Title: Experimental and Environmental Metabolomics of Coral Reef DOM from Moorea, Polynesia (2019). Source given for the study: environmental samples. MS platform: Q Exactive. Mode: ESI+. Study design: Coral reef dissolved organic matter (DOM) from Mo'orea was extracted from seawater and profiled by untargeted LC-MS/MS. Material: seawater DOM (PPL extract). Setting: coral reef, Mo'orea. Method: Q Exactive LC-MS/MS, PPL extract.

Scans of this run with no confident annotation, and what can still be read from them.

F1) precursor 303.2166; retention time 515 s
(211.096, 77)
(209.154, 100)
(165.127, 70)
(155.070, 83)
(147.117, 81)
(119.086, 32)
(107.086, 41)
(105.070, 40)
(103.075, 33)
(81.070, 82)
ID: C16H31O5+; most likely C16H30O5 as [M+H]+. No structure assigned.
Peaks:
81.070 C6H9+
103.075 C5H11O2+
105.070 C8H9+ loss of C8H22O5
107.086 C8H11+ loss of C8H20O5
119.086 C9H11+ loss of C7H20O5
147.117 C11H15+ loss of C5H16O5
155.070 C8H11O3+ loss of C8H20O2
165.127 C11H17O+ loss of C5H14O4
209.154 C13H21O2+ loss of C3H10O3

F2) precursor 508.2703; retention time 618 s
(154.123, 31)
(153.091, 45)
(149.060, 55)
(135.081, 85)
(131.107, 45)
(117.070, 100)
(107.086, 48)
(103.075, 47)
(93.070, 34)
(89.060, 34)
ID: Fragments with one fitting formula: 154.123 C9H16NO+, 153.091 C9H13O2+, 135.081 C9H11O+, 131.107 C7H15O2+, 117.070 C9H9+, 107.086 C8H11+, 103.075 C5H11O2+, 93.070 C7H9+, 89.060 C4H9O2+. Commonly read as 89.060 (polyethylene glycol unit), though other structures fit. Candidate ion formulas, none certain: C30H38NO6+ 0.39.

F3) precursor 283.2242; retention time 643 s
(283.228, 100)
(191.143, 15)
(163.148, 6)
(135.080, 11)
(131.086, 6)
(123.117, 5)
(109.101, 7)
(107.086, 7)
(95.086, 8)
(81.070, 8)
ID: Fragments with one fitting formula: 81.070 C6H9+.

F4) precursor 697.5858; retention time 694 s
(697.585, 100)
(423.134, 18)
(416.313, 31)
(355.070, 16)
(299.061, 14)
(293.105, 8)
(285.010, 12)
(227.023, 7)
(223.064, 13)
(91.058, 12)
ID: No confident match or formula.

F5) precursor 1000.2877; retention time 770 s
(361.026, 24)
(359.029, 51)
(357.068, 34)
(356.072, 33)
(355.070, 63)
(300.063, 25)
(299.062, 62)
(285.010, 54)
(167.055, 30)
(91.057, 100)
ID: Reads as siloxane background ion.

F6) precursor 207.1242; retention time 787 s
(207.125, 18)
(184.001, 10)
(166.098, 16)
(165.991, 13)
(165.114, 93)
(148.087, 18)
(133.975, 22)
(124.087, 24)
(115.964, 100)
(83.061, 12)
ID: Composition C10H15N4O+; not identified further.
Peaks:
83.061 C4H7N2+ loss of C6H8N2O
124.087 C6H10N3+ loss of C4H5NO
148.087 C8H10N3+ loss of C2H5NO
165.114 C8H13N4+ loss of C2H2O
166.098 C8H12N3O+ loss of C2H3N
207.125 precursor
